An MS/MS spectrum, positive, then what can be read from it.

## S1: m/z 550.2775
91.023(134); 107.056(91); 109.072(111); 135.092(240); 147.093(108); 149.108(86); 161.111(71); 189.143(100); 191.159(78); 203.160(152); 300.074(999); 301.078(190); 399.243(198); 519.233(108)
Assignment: Losses from the precursor: CH5N to 519.233. It comes off at 5.6 min.

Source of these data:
Species: Chroogomphus ochraceus
Instrument: impact HD
Extract: methanol
Setting: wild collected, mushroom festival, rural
Material: mushroom fruiting body tissue
Project: Mount Pisgah Mushrooms 2019 Samples
Keywords: Mushrooms, Mount Pisgah
MassIVE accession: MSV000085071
